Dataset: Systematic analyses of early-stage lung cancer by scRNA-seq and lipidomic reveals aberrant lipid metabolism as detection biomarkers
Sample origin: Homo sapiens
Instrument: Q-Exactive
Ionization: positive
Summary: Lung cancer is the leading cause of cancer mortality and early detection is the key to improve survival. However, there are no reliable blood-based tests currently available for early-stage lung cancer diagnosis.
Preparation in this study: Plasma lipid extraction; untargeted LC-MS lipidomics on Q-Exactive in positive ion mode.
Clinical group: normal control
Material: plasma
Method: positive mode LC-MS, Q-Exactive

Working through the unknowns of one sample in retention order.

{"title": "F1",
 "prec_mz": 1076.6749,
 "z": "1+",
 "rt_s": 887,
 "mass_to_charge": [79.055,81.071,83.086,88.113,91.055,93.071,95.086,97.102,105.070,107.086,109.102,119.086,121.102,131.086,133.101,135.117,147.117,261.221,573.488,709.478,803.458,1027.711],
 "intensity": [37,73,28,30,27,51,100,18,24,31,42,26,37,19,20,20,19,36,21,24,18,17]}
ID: By mass alone: 147.117 C11H15+, 135.117 C10H15+, 133.101 C10H13+, 131.086 C10H11+, 121.102 C9H13+, 119.086 C9H11+, 109.102 C8H13+, 107.086 C8H11+, 105.070 C8H9+, 97.102 C7H13+, 95.086 C7H11+, 93.071 C7H9+, 91.055 C7H7+, 88.113 C5H14N+, 83.086 C6H11+, 81.071 C6H9+, 79.055 C6H7+. Possible markers: 91.055 (benzyl or tropylium).

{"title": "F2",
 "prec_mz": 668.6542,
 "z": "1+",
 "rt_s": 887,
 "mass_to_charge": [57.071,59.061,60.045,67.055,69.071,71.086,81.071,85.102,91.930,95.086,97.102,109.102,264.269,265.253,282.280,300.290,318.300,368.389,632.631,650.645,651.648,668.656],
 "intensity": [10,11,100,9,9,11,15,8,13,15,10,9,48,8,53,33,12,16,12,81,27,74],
 "ann": ["C4H9+","","C2H6NO+","C5H7+","C5H9+","C5H11+","C6H9+","C6H13+","","C7H11+","C7H13+","C8H13+","C18H34N+","C18H33O+","C18H36NO+","C18H38NO2+","C18H40NO3+","C24H50NO+","","C42H84NO3+ (loss of H2O)","","C42H86NO4+ (precursor)"]}
ID: Probably Cer 42:0;O3, C42H85NO4, as [M+H]+. Estimated probability 0.72.

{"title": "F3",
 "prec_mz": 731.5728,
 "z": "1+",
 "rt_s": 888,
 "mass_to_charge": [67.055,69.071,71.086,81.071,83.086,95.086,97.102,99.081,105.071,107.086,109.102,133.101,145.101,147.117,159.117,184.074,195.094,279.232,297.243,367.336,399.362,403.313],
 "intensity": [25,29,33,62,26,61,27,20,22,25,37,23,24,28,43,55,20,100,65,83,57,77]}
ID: By mass alone: 159.117 C12H15+, 147.117 C11H15+, 145.101 C11H13+, 133.101 C10H13+, 109.102 C8H13+, 107.086 C8H11+, 105.071 C8H9+, 97.102 C7H13+, 95.086 C7H11+, 83.086 C6H11+, 81.071 C6H9+, 71.086 C5H11+, 69.071 C5H9+, 67.055 C5H7+.

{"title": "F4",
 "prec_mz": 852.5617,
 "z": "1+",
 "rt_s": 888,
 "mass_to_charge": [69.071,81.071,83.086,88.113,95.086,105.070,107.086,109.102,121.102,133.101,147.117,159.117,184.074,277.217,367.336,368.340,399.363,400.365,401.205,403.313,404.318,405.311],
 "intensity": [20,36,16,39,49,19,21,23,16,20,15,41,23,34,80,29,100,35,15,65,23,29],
 "ann": ["C5H9+","C6H9+","C6H11+","","C7H11+","C8H9+","C8H11+","C8H13+","C9H13+","C10H13+","C11H15+","C12H15+","","C18H29O2+","C27H43+","","C28H47O+","","C16H33O11+","","",""]}
ID: Tentative composition C43H82NO15+. The call may need more than this one scan. Estimated probability 0.51.

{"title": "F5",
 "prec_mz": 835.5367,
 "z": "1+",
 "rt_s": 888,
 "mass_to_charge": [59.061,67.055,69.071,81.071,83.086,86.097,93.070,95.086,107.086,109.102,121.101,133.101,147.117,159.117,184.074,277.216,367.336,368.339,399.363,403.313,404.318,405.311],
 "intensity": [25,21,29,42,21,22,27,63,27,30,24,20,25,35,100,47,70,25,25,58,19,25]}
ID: By mass alone: 159.117 C12H15+, 147.117 C11H15+, 133.101 C10H13+, 121.101 C9H13+, 109.102 C8H13+, 107.086 C8H11+, 95.086 C7H11+, 93.070 C7H9+, 86.097 C5H12N+, 83.086 C6H11+, 81.071 C6H9+, 69.071 C5H9+, 67.055 C5H7+, 59.061 C2H7N2+.

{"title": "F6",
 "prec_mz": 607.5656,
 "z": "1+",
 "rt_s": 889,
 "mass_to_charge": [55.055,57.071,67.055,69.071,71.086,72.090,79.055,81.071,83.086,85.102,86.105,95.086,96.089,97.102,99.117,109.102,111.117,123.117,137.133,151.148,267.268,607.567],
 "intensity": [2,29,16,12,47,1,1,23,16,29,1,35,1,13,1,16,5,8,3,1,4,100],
 "ann": ["C4H7+","C4H9+","C5H7+","C5H9+","C5H11+","","","C6H9+","C6H11+","C6H13+","","C7H11+","","C7H13+","","C8H13+","C8H15+","C9H15+","C10H17+","","C18H35O+","C39H75O4+ (precursor)"]}
ID: Likely formula C39H76O5 ([M+H-H2O]+, ion C39H75O4+). Class: Glycerolipids. Estimated probability 0.88.

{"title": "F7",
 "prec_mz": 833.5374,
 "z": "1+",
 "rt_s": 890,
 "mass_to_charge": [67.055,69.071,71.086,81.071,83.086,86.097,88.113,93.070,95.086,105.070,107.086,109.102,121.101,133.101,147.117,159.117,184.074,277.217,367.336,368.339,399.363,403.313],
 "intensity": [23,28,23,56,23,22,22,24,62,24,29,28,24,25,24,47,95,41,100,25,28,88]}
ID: By mass alone: 159.117 C12H15+, 147.117 C11H15+, 133.101 C10H13+, 121.101 C9H13+, 109.102 C8H13+, 107.086 C8H11+, 105.070 C8H9+, 95.086 C7H11+, 93.070 C7H9+, 88.113 C5H14N+, 86.097 C5H12N+, 83.086 C6H11+, 81.071 C6H9+, 71.086 C5H11+, 69.071 C5H9+, 67.055 C5H7+.

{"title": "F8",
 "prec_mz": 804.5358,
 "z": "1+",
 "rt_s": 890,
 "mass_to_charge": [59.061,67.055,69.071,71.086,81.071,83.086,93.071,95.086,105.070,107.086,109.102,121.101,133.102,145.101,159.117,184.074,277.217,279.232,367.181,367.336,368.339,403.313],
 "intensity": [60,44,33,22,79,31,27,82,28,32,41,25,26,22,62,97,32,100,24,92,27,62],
 "ann": ["","C5H7+","C5H9+","C5H11+","C6H9+","C6H11+","C7H9+","C7H11+","C8H9+","C8H11+","C8H13+","C9H13+","C10H13+","C11H13+","C12H15+","","C18H29O2+","C18H31O2+","C22H25NO4+•","C27H43+","",""]}
ID: Tentative composition C42H79NO11P+. This scan alone may not settle the call. Estimated probability 0.70.
Structure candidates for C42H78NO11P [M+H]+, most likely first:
9% CCCCC=CCCCCCCCC(=O)OC(COC(=O)CCCCCCC1C(O)CC(O)C1C=CC(O)CCCCC)COP(=O)([O-])OCC[N+](C)(C)C
7% CCCCC=CCCCCCCCC(=O)OCC(COP(=O)([O-])OCC[N+](C)(C)C)OC(=O)CCCCCCC1C(O)CC(O)C1C=CC(O)CCCCC
84% something else

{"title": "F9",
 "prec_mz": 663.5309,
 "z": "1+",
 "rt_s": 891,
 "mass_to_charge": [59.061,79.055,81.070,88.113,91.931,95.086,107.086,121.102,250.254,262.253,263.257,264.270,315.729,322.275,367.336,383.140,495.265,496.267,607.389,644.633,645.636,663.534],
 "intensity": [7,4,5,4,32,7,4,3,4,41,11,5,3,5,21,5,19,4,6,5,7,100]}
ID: Tentative composition C39H76KO5+. Another ion of the same compound would help confirm this.

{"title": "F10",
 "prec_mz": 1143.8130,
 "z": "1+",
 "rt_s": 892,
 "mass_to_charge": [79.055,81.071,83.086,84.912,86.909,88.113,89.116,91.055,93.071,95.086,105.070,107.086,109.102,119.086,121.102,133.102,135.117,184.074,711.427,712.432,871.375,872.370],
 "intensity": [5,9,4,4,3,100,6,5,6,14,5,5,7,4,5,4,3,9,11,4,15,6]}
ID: By mass alone: 109.102 C8H13+, 105.070 C8H9+, 95.086 C7H11+, 93.071 C7H9+, 88.113 C5H14N+, 81.071 C6H9+, 79.055 C6H7+.

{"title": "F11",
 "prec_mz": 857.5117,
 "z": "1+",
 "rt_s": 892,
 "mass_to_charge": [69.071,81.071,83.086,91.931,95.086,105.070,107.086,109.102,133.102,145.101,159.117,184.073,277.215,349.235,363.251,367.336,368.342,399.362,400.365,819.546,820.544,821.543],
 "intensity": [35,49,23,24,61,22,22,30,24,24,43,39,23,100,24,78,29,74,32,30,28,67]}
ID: By mass alone: 159.117 C12H15+, 145.101 C11H13+, 133.102 C10H13+, 109.102 C8H13+, 107.086 C8H11+, 105.070 C8H9+, 95.086 C7H11+, 83.086 C6H11+, 81.071 C6H9+, 69.071 C5H9+.

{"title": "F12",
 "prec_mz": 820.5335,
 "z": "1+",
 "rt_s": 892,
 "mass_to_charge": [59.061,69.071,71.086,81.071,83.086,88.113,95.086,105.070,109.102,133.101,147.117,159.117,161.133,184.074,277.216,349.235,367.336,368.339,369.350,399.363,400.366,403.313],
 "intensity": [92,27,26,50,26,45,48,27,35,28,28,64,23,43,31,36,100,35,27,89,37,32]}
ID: By mass alone: 161.133 C12H17+, 159.117 C12H15+, 147.117 C11H15+, 133.101 C10H13+, 109.102 C8H13+, 105.070 C8H9+, 95.086 C7H11+, 88.113 C5H14N+, 83.086 C6H11+, 81.071 C6H9+, 71.086 C5H11+, 69.071 C5H9+, 59.061 C2H7N2+.

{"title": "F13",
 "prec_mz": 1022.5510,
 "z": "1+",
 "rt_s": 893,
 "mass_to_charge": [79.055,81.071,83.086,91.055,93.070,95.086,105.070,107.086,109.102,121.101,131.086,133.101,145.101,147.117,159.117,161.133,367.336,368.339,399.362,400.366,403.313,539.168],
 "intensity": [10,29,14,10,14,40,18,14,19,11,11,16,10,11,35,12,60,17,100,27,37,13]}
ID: By mass alone: 161.133 C12H17+, 159.117 C12H15+, 147.117 C11H15+, 145.101 C11H13+, 133.101 C10H13+, 131.086 C10H11+, 121.101 C9H13+, 109.102 C8H13+, 107.086 C8H11+, 105.070 C8H9+, 95.086 C7H11+, 93.070 C7H9+, 91.055 C7H7+, 83.086 C6H11+, 81.071 C6H9+, 79.055 C6H7+.

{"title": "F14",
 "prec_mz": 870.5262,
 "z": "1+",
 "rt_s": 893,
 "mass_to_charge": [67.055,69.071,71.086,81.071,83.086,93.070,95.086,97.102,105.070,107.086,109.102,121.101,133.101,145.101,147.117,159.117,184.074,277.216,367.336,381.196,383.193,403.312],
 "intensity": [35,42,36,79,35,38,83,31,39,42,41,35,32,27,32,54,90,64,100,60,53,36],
 "ann": ["C5H7+","C5H9+","C5H11+","C6H9+","C6H11+","C7H9+","C7H11+","C7H13+","C8H9+","C8H11+","C8H13+","C9H13+","C10H13+","C11H13+","C11H15+","C12H15+","","","","","",""]}
ID: Tentative composition C47H78NNaO10P+. Another ion of the same compound would help confirm this. Estimated probability 0.58.

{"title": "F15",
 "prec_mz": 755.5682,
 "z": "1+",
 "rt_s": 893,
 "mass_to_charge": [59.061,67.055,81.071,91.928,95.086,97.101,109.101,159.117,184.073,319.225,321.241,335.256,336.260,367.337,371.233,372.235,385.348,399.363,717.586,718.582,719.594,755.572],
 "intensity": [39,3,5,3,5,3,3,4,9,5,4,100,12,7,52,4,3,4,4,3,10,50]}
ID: Neutral losses: HCl to 719.594. By mass alone: 95.086 C7H11+, 59.061 C2H7N2+.

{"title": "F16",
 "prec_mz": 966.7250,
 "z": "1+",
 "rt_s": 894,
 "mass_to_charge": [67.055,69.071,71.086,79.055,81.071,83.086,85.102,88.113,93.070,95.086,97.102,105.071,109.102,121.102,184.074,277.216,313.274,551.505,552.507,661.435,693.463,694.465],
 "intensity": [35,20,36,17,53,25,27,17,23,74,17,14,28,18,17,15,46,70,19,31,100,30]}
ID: By mass alone: 121.102 C9H13+, 109.102 C8H13+, 105.071 C8H9+, 97.102 C7H13+, 95.086 C7H11+, 93.070 C7H9+, 88.113 C5H14N+, 85.102 C6H13+, 83.086 C6H11+, 81.071 C6H9+, 79.055 C6H7+, 71.086 C5H11+, 69.071 C5H9+, 67.055 C5H7+.

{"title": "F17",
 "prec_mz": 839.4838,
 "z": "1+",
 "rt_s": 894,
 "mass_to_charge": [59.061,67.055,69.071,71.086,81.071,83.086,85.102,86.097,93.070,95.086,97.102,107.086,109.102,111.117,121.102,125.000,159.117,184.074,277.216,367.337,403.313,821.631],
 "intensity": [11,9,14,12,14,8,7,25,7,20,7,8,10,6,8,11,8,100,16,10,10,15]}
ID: By mass alone: 159.117 C12H15+, 121.102 C9H13+, 111.117 C8H15+, 109.102 C8H13+, 107.086 C8H11+, 97.102 C7H13+, 95.086 C7H11+, 93.070 C7H9+, 86.097 C5H12N+, 85.102 C6H13+, 83.086 C6H11+, 81.071 C6H9+, 71.086 C5H11+, 69.071 C5H9+, 67.055 C5H7+, 59.061 C2H7N2+.

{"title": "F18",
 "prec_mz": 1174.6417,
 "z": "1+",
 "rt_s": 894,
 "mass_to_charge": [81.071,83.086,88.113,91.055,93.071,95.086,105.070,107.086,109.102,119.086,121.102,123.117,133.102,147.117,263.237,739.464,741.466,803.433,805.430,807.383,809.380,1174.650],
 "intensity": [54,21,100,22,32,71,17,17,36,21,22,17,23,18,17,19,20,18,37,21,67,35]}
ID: By mass alone: 147.117 C11H15+, 133.102 C10H13+, 123.117 C9H15+, 121.102 C9H13+, 119.086 C9H11+, 109.102 C8H13+, 107.086 C8H11+, 105.070 C8H9+, 95.086 C7H11+, 93.071 C7H9+, 91.055 C7H7+, 88.113 C5H14N+, 83.086 C6H11+, 81.071 C6H9+. Possible markers: 91.055 (benzyl or tropylium).

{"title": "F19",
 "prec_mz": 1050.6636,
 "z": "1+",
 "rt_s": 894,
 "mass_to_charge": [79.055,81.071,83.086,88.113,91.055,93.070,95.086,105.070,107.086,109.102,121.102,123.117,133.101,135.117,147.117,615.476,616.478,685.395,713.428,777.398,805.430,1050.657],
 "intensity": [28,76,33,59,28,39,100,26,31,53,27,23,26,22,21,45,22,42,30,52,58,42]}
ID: By mass alone: 147.117 C11H15+, 135.117 C10H15+, 133.101 C10H13+, 123.117 C9H15+, 121.102 C9H13+, 109.102 C8H13+, 107.086 C8H11+, 105.070 C8H9+, 95.086 C7H11+, 93.070 C7H9+, 91.055 C7H7+, 88.113 C5H14N+, 83.086 C6H11+, 81.071 C6H9+, 79.055 C6H7+. Possible markers: 91.055 (benzyl or tropylium).

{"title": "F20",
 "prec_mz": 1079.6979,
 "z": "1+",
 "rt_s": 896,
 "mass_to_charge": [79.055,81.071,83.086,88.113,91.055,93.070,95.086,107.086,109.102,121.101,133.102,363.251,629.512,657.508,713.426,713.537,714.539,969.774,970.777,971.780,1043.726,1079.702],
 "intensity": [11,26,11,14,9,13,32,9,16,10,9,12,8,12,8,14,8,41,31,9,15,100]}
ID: Neutral losses: HCl to 1043.726. By mass alone: 133.102 C10H13+, 121.101 C9H13+, 109.102 C8H13+, 107.086 C8H11+, 95.086 C7H11+, 93.070 C7H9+, 91.055 C7H7+, 88.113 C5H14N+, 83.086 C6H11+, 81.071 C6H9+, 79.055 C6H7+. Possible markers: 91.055 (benzyl or tropylium).

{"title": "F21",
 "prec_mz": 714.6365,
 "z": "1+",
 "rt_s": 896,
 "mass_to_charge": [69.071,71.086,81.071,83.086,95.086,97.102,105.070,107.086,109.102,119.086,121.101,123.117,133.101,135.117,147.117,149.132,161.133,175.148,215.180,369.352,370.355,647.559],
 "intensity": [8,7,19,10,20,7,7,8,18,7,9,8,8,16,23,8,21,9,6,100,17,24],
 "ann": ["C5H9+","C5H11+","C6H9+","C6H11+","C7H11+","C7H13+","C8H9+","C8H11+","C8H13+","C9H11+","C9H13+","C9H15+","C10H13+","C10H15+","C11H15+","C11H17+","C12H17+","C13H19+","C16H23+","C27H45+","",""]}
ID: Tentative composition C46H84NO4+. Estimated probability 0.76.

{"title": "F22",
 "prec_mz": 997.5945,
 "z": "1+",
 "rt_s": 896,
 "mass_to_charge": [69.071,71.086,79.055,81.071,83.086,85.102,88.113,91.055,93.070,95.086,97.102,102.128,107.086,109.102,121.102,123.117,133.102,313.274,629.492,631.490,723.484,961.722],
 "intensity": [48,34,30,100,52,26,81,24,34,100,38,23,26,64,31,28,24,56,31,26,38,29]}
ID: By mass alone: 133.102 C10H13+, 123.117 C9H15+, 121.102 C9H13+, 109.102 C8H13+, 107.086 C8H11+, 102.128 C6H16N+, 97.102 C7H13+, 95.086 C7H11+, 93.070 C7H9+, 91.055 C7H7+, 88.113 C5H14N+, 85.102 C6H13+, 83.086 C6H11+, 81.071 C6H9+, 79.055 C6H7+, 71.086 C5H11+, 69.071 C5H9+. Possible markers: 91.055 (benzyl or tropylium).
